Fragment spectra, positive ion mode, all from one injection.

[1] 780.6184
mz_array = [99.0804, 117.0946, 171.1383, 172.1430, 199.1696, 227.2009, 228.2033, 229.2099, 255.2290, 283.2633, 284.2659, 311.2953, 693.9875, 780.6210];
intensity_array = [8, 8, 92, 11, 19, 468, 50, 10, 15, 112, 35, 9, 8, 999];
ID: Tentative composition C42H86NO11+. (p = 0.57). Observed at 448 s.
Ranked candidates for C42H82O11 [M+NH4]+: CCCCCCCCCCCCCC(=O)OCCOCCOCCOCCOCCOCCOCCOCCOC(=O)CCCCCCCCCCC (in silico): 0.14; other: 0.86
Annotated peaks: 780.6210: precursor; 283.2633: C18H35O2+; 227.2009: C14H27O2+; 199.1696: C12H23O2+; 171.1383: C10H19O2+

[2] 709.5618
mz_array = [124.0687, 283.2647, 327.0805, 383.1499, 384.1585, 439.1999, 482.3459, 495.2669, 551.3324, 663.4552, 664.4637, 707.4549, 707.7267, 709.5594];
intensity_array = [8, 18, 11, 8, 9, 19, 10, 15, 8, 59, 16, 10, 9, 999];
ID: Tentative composition C42H77O8+. This scan alone may not settle the call. Observed at 561 s.

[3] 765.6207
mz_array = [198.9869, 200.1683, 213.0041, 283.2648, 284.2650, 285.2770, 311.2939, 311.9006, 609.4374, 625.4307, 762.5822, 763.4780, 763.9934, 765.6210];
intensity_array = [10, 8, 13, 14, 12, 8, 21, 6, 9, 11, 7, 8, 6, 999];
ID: Tentative composition C44H86NaO8+. Another ion of the same compound would help confirm this. Observed at 549 s.

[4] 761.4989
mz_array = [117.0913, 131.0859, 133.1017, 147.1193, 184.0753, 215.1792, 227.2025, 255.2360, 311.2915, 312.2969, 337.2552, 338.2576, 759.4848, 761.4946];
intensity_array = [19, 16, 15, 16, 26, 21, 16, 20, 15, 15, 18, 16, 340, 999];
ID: Tentative composition C38H74NaO13+. This scan alone may not settle the call. Observed at 378 s.

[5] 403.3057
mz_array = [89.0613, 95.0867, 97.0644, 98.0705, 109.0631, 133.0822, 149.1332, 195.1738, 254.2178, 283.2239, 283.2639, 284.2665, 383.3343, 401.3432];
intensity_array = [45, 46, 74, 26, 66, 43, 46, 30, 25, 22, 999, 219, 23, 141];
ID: Tentatively Span 40, CCCCCCCCCCCCCCCC(=O)OCC(O)C1OCC(O)C1O or a related isomer (C22H42O6, [M+H]+). Another ion of the same compound would help confirm this. (p = 0.69). Observed at 369 s.
Annotated peaks: 283.2639: C18H35O2+; 97.0644: C6H9O+

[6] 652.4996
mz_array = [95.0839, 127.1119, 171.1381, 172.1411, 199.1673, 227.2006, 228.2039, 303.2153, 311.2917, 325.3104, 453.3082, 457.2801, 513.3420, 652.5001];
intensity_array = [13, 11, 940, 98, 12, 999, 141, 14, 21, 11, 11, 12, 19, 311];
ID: Tentatively CCCCCCCCCCCC(=O)OCCOCCOCCOCCOCCOCCOCCOC(=O)CCCCCCC or a related isomer (C34H66O10, [M+NH4]+). Likely class: Fatty Acyls. (p = 0.51). Observed at 395 s.
Ranked candidates for C34H66O10 [M+NH4]+: CCCCCCCCCCCC(=O)OCCOCCOCCOCCOCCOCCOCCOC(=O)CCCCCCC: 0.51; CCCCCCCCCCCC(=O)OCCOCCOCCOCCOCCOCCOCCOC(=O)C(CC)CCCC: 0.21; other: 0.28
Annotated peaks: 652.5001: precursor; 227.2006: C14H27O2+; 171.1381: C10H19O2+

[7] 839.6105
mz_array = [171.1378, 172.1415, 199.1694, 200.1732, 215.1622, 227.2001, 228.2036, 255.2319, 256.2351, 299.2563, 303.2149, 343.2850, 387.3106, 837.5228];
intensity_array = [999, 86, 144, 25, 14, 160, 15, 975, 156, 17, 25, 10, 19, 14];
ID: Tentative composition C44H87O14+. Another ion of the same compound would help confirm this. (p = 0.79). Observed at 398 s.
Annotated peaks: 255.2319: C16H31O2+; 227.2001: C14H27O2+; 199.1694: C12H23O2+; 171.1378: C10H19O2+

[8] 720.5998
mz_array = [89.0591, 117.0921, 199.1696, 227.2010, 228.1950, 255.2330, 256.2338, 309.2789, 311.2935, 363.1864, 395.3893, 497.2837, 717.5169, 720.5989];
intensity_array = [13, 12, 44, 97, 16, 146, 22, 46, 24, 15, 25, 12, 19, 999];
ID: Low-mass fragments fit 89.0591 C4H9O2+. Observed at 497 s.

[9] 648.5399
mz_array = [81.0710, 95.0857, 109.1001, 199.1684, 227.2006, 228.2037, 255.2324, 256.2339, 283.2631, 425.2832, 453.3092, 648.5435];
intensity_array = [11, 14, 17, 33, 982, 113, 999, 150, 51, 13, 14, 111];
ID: Ranked ion formulas (unconfirmed): C36H74NO8+ (score 0.66, explains 71%). Under C36H74NO8+: fragments: 283.2631 C18H35O2+, 255.2324 C16H31O2+, 227.2006 C14H27O2+. Observed at 505 s.

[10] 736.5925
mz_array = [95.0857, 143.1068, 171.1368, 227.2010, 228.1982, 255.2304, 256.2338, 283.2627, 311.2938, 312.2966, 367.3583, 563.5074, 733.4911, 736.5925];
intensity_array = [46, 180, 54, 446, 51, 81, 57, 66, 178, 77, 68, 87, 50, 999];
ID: Low-mass fragments fit 143.1068 C8H15O2+, 95.0857 C7H11+. Observed at 459 s.

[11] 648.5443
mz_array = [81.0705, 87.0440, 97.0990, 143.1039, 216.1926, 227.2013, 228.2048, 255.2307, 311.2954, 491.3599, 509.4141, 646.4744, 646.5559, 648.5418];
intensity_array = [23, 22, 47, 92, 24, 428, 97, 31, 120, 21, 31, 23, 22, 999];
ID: Low-mass fragments fit 87.0440 C4H7O2+, 81.0705 C6H9+. Observed at 475 s.

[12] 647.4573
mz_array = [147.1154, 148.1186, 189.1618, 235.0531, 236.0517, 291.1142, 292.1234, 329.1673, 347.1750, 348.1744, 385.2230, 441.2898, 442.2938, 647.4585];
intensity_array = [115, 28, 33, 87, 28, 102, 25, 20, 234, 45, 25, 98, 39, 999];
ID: [M+H]+ of C42H63O3P; best candidate, uncertain: Irgafos 168, CC(C)(C)c1ccc(OP(Oc2ccc(C(C)(C)C)cc2C(C)(C)C)Oc2ccc(C(C)(C)C)cc2C(C)(C)C)c(C(C)(C)C)c1. Likely class: Benzene and substituted derivatives. (p = 0.67). Observed at 553 s.
Ranked candidates for C42H63O3P [M+H]+: Irgafos 168, CC(C)(C)c1ccc(OP(Oc2ccc(C(C)(C)C)cc2C(C)(C)C)Oc2ccc(C(C)(C)C)cc2C(C)(C)C)c(C(C)(C)C)c1: 0.67; tris[2-tert-butyl-4-(2-methylpropyl)phenyl] phosphite, CC(C)Cc1ccc(OP(Oc2ccc(CC(C)C)cc2C(C)(C)C)Oc2ccc(CC(C)C)cc2C(C)(C)C)c(C(C)(C)C)c1: 0.03; other: 0.30
Annotated peaks: 647.4585: precursor; 347.1750: C20H28O3P+; 292.1234: C23H16+•; 189.1618: C14H21+; 147.1154: C11H15+

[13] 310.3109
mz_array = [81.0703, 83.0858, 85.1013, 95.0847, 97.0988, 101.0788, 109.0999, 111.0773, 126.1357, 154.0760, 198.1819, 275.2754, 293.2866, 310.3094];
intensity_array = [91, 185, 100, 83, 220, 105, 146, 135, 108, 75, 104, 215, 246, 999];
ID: Tentative composition C20H40NO+. Observed at 405 s.

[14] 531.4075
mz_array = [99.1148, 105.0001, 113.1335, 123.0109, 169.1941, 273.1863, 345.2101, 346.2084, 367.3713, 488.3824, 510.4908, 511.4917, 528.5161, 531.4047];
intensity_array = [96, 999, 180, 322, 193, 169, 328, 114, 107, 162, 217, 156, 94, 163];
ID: Likely CCCCCCCCCCCCOC(=O)CCSCCC(=O)OCCCCCCC(O)CCCCC or a close isomer (C30H58O5S, [M+H]+). Likely class: Carboxylic acids and derivatives. (p = 0.79). Observed at 488 s.
Annotated peaks: 531.4047: precursor; 345.2101: C18H33O4S+; 273.1863: C15H29O2S+; 169.1941: C12H25+; 123.0109: C3H7O3S+; 105.0001: C3H5O2S+

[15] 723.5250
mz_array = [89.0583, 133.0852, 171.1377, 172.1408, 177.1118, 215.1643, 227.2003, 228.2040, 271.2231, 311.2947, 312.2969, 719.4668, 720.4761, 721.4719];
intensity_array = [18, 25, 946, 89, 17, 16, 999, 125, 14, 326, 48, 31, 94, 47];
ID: Tentatively CCCCCCCCCCCC(=O)OCCOCCOCCOCCOCCOCCOCCOCCOCCOC(=O)CCCCCCC or a related isomer (C38H74O12, [M+H]+). (p = 0.67). Observed at 380 s.
Ranked candidates for C38H74O12 [M+H]+: CCCCCCCCCCCC(=O)OCCOCCOCCOCCOCCOCCOCCOCCOCCOC(=O)CCCCCCC: 0.67; other: 0.33
Annotated peaks: 311.2947: C20H39O2+; 227.2003: C14H27O2+; 171.1377: C10H19O2+

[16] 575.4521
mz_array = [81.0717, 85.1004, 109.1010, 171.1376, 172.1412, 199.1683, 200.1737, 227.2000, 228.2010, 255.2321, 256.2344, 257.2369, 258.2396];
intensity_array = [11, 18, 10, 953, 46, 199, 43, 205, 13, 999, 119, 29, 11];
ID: Tentative composition C32H63O8+. (p = 0.64). Observed at 447 s.
Ranked candidates for C32H62O8 [M+H]+: CCCCCCCCCCCCCC(=O)OCCOCCOCCOCCOCCOC(=O)CCCCCCC (in silico): 0.16; other: 0.84
Annotated peaks: 255.2321: C16H31O2+; 227.2000: C14H27O2+; 199.1683: C12H23O2+; 171.1376: C10H19O2+

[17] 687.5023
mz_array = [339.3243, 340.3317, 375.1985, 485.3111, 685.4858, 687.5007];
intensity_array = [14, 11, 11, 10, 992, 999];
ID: Ion C36H72NaO10+, likely [M+Na]+ of C36H72O10; structure open. Observed at 423 s.

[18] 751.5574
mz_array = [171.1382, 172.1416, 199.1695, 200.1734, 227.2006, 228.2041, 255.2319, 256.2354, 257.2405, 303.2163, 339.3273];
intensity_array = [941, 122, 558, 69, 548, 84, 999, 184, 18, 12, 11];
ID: Tentative composition C40H79O12+. (p = 0.50). Observed at 411 s.
Ranked candidates for C40H78O12 [M+H]+: CCCCCCCCCCCCCC(=O)OCCOCCOCCOCCOCCOCCOCCOCCOCCOC(=O)CCCCCCC (in silico): 0.23; other: 0.77
Annotated peaks: 255.2319: C16H31O2+; 227.2006: C14H27O2+; 199.1695: C12H23O2+; 171.1382: C10H19O2+

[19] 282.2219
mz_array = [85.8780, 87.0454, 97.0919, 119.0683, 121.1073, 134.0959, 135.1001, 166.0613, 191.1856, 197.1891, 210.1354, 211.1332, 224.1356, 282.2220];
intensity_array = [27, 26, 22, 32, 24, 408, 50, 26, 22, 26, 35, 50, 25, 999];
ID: [M+H]+ of C20H27N; best candidate, uncertain: DBDPA, CC(C)(C)c1ccc(Nc2ccc(C(C)(C)C)cc2)cc1. Likely class: Benzene and substituted derivatives. (p = 0.52). Observed at 405 s.
Ranked candidates for C20H27N [M+H]+: DBDPA, CC(C)(C)c1ccc(Nc2ccc(C(C)(C)C)cc2)cc1: 0.52; N-phenyl-4-(2,4,4-trimethylpentan-2-yl)aniline, CC(C)(C)CC(C)(C)c1ccc(Nc2ccccc2)cc1: 0.08; other: 0.40
Annotated peaks: 282.2220: precursor; 134.0959: C9H12N+

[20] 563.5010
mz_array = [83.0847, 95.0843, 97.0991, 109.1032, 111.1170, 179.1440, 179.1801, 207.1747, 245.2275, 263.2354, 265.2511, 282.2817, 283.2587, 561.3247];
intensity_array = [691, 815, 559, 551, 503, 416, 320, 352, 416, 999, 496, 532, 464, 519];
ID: Tentative composition C36H67O4+. This scan alone may not settle the call. Observed at 563 s.

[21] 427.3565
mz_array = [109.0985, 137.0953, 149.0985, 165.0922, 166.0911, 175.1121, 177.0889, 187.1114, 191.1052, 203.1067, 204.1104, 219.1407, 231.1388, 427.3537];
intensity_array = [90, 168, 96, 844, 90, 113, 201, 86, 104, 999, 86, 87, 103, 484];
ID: Ion formula C29H47O2+; adduct and structure open. Likely class: Prenol lipids. This scan alone may not settle the call. (p = 0.91). Observed at 543 s.
Ranked candidates: CC(C)=CCCC(C)=CCCC(C)CCCC1(C)CCc2c(C)c(O)c(C)c(C)c2O1 as [M+H]+: 0.23; Cc1c(C)c2c(c(C)c1O)CC(=O)C(C)(CCCC(C)CCCC(C)CCCC(C)C)O2 as [M+H-H2O]+: 0.06; other: 0.71
Annotated peaks: 427.3537: precursor; 203.1067: C13H15O2+; 191.1052: C12H15O2+; 187.1114: C13H15O+; 175.1121: C12H15O+; 137.0953: C9H13O+

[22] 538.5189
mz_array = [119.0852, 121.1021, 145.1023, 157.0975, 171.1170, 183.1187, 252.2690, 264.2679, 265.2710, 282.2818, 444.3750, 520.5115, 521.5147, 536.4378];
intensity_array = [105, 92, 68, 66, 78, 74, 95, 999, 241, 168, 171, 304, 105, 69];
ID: Probably Cer 34:1;O2, C34H67NO3, as [M+H]+. This scan alone may not settle the call. (p = 0.83). Observed at 536 s.
Annotated peaks: 264.2679: C18H34N+; 252.2690: C17H34N+; 171.1170: C13H15+; 119.0852: C9H11+

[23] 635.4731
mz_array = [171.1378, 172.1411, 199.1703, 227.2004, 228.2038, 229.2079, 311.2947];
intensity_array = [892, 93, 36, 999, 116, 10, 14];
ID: Tentatively CCCCCCCCCCCC(=O)OCCOCCOCCOCCOCCOCCOCCOC(=O)CCCCCCC or a related isomer (C34H66O10, [M+H]+). (p = 0.69). Observed at 393 s.
Ranked candidates for C34H66O10 [M+H]+: CCCCCCCCCCCC(=O)OCCOCCOCCOCCOCCOCCOCCOC(=O)CCCCCCC: 0.69; other: 0.31
Annotated peaks: 227.2004: C14H27O2+; 171.1378: C10H19O2+

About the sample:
Organism or sample type: Homo sapiens
Mass spectrometer: maXis
Study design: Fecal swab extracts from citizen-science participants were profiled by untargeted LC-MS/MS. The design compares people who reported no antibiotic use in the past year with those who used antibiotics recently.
Material: feces (swab extract)
Extract: 90% ethanol
Method: RP C18 LC-MS/MS positive, maXis qTOF
Study: AMG 500 antibiotics 09222016
Keywords: Fecal, American Gut, antibiotic
